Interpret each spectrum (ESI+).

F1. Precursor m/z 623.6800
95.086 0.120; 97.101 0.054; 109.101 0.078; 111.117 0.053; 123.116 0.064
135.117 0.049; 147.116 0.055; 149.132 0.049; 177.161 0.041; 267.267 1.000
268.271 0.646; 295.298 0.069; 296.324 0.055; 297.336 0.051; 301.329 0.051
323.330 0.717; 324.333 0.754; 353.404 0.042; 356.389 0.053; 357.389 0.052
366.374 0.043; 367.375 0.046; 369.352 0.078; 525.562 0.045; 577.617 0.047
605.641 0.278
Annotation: Fragments with one fitting formula: 147.116 C11H15+, 123.116 C9H15+, 111.117 C8H15+, 109.101 C8H13+, 97.101 C7H13+, 95.086 C7H11+. tR 65.8 min.

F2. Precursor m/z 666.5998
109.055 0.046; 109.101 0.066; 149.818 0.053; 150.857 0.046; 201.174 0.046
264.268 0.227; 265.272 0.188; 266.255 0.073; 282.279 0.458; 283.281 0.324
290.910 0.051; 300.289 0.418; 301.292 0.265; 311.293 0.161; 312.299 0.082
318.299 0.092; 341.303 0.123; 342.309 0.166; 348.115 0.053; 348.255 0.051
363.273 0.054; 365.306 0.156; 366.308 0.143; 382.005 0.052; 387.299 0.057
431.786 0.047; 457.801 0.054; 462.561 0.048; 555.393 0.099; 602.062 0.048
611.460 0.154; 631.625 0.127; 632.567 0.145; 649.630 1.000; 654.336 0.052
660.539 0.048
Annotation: The ion is C41H80NO5+. Much of the strong signal is not assigned to this ion. tR 64.6 min.

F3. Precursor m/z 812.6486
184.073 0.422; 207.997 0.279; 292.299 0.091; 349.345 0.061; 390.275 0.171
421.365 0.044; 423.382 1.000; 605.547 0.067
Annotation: Tentatively the lipid PE O-42:3 (C47H90NO7P, [M+H]+). (p = 0.50). tR 65.3 min.
Peak assignments: 605.547 C39H73O4+; 423.382 C27H51O3+; 421.365 C27H49O3+; 390.275 C20H41NO4P+; 349.345 C24H45O+; 292.299 C20H38N+; 184.073 C5H15NO4P+

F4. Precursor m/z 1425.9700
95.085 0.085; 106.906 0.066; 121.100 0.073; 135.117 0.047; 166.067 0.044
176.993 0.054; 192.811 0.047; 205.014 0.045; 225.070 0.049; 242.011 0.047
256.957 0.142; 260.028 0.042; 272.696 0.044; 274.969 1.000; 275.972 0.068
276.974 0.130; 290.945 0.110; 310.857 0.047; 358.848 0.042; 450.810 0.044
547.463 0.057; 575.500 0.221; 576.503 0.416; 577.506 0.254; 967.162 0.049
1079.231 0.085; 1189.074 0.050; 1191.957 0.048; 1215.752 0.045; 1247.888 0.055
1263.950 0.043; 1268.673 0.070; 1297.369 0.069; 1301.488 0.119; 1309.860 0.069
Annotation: Ion formula probably C77H144NaO17P2+. This scan alone may not settle the call. tR 66.0 min.

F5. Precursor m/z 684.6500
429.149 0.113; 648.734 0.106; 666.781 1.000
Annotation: Likely inorganic or metal-containing ion. (p = 0.65). tR 64.5 min.

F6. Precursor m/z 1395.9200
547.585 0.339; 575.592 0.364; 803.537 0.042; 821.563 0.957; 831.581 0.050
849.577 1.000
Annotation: Ion formula probably C75H138NaO17P2+. This scan alone may not settle the call. Much of the strong signal is not assigned to this ion. tR 65.3 min.

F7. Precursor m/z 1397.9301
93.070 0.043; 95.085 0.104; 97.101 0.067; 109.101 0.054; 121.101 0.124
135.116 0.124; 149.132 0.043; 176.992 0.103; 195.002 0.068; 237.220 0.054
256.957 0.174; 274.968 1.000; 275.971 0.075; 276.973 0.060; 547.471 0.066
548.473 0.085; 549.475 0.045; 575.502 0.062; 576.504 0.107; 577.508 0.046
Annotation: Tentatively the lipid CL 66:4 (C75H138O17P2, [M+Na]+). What was isolated is the M+2 isotope of that ion. (p = 0.59). tR 65.4 min.

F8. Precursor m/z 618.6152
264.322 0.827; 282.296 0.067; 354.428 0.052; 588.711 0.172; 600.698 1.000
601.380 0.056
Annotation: The ion is C41H80NO2+. This scan alone may not settle the call. Much of the strong signal is not assigned to this ion. tR 65.3 min.

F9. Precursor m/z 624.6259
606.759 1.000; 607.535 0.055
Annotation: Ion formula probably C40H82NO3+. Much of the strong signal is not assigned to this ion. tR 65.0 min.

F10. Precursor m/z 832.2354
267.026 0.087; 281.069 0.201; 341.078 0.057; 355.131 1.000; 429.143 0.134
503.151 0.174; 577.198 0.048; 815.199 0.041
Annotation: Likely siloxane background ion. This scan alone may not settle the call. (p = 0.93). tR 65.6 min.

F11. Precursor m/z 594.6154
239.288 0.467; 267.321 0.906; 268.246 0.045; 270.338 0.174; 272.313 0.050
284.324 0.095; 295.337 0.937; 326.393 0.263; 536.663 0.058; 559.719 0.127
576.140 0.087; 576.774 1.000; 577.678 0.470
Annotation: Ion formula probably C39H80NO2+. Much of the strong signal is not assigned to this ion. tR 65.4 min.

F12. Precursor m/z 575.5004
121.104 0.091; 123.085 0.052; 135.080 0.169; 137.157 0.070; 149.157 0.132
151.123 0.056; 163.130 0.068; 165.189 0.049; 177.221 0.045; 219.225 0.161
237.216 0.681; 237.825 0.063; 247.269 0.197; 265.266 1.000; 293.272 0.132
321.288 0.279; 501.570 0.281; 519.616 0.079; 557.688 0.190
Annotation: Ion formula probably C37H67O4+. Much of the strong signal is not assigned to this ion. tR 66.2 min.

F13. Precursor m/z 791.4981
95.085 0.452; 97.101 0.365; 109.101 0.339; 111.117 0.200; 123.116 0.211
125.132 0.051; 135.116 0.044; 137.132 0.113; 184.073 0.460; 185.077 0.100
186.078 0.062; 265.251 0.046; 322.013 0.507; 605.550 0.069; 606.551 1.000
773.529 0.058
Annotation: Fragments with one fitting formula: 137.132 C10H17+, 125.132 C9H17+, 123.116 C9H15+, 111.117 C8H15+, 109.101 C8H13+, 97.101 C7H13+, 95.085 C7H11+. tR 65.8 min.

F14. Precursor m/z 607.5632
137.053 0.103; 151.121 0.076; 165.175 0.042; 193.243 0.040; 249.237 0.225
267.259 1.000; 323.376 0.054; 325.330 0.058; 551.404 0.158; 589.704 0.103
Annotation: The ion is C39H75O4+. This scan alone may not settle the call. tR 65.7 min.

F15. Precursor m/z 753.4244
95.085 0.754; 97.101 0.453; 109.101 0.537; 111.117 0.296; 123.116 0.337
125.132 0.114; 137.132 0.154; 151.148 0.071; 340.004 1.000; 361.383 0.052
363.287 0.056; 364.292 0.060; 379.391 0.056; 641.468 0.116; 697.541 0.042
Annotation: Fragments with one fitting formula: 151.148 C11H19+, 137.132 C10H17+, 125.132 C9H17+, 123.116 C9H15+, 111.117 C8H15+, 109.101 C8H13+, 97.101 C7H13+, 95.085 C7H11+. tR 64.8 min.

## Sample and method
Organism: Homo sapiens
MS platform: LTQ Orbitrap Velos
Sample: method: lipidomics, positive mode, LTQ Orbitrap Velos, HSS T3 column; time: 48 h; treatment: mock infection; material: primary human airway epithelial cells; extract: MPLEx chloroform/methanol, organic phase
Dataset: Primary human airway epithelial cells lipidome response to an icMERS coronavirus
